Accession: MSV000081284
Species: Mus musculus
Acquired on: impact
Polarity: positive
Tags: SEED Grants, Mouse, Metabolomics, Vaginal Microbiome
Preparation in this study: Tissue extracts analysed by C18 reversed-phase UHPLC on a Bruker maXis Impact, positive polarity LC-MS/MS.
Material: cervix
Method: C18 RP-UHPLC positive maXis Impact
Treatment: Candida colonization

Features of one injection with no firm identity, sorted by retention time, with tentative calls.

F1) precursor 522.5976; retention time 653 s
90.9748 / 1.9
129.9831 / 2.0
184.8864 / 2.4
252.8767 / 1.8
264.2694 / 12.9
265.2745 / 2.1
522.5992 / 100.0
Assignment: The ion is C36H76N+. This scan alone may not settle the call.

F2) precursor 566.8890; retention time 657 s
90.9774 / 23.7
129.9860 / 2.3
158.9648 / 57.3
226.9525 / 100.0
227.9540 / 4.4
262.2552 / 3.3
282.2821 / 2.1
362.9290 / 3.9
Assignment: Likely inorganic or metal-containing ion. Confidence 0.80.

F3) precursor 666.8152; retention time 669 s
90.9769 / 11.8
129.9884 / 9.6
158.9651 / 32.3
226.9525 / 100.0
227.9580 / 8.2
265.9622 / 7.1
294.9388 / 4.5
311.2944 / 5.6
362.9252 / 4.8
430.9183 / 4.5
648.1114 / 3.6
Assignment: Likely inorganic or metal-containing ion. Confidence 0.80.

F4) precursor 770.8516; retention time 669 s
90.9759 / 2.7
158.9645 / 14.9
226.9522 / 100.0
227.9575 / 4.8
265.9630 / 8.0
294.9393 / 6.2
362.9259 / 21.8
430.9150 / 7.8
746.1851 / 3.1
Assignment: Probably not a sample metabolite as such: salt cluster ion, C11H7O18F6Na10+. This scan alone may not settle the call. Confidence 0.88.

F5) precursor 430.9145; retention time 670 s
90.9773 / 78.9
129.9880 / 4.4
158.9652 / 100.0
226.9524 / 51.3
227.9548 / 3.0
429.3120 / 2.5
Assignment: Probably not a sample metabolite as such: salt cluster ion, C6H6O12Na7+. Confidence 0.84.

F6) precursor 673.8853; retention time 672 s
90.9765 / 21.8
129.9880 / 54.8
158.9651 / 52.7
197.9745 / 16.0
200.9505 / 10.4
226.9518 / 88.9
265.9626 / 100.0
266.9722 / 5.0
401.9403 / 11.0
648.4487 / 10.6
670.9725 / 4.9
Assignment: Likely inorganic or metal-containing ion. Confidence 0.80.

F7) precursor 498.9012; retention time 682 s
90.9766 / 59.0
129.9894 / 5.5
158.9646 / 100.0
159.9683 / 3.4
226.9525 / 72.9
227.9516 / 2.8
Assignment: Probably not a sample metabolite as such: salt cluster ion, C7H3O10F6Na6+. Confidence 0.96.

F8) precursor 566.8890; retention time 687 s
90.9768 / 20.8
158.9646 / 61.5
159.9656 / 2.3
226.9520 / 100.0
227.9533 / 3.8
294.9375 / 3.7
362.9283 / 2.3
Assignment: Likely inorganic or metal-containing ion. Confidence 0.80.

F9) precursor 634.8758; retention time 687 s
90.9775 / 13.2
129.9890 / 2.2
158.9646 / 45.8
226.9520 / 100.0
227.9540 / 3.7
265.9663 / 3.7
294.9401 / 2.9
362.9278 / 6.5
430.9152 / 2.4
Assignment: Likely inorganic or metal-containing ion. Confidence 0.80.

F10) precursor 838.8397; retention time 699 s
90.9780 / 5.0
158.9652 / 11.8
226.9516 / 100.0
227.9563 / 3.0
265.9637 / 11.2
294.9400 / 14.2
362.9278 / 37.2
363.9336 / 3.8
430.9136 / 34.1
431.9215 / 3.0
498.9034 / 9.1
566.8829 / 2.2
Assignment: Probably not a sample metabolite as such: salt cluster ion, C12H8O20F6Na11+. Confidence 0.89.

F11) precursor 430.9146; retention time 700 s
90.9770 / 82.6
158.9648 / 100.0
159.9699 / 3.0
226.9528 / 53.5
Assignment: Probably not a sample metabolite as such: salt cluster ion, C6H6O12Na7+. Confidence 0.84.

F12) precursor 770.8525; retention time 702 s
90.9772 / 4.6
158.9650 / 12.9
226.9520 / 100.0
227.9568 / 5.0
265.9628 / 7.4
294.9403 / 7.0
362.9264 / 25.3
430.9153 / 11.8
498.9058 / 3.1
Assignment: Probably not a sample metabolite as such: salt cluster ion, C11H7O18F6Na10+. This scan alone may not settle the call. Confidence 0.88.

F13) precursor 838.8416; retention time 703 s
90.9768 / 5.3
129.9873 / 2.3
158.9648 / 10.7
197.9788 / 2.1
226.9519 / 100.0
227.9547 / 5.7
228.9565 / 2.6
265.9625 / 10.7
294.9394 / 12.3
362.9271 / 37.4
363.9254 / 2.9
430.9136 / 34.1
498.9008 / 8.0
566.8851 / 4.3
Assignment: Probably not a sample metabolite as such: salt cluster ion, C12H8O20F6Na11+. Confidence 0.89.

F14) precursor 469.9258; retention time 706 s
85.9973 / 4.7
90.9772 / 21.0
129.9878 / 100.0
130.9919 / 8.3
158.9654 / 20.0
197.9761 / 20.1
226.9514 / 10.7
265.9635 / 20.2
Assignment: Likely inorganic or metal-containing ion. Confidence 0.80.

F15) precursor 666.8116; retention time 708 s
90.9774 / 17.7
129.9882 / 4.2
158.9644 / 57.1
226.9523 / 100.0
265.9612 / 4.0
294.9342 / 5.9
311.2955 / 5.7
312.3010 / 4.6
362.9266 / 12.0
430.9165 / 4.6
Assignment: Likely inorganic or metal-containing ion. Confidence 0.80.
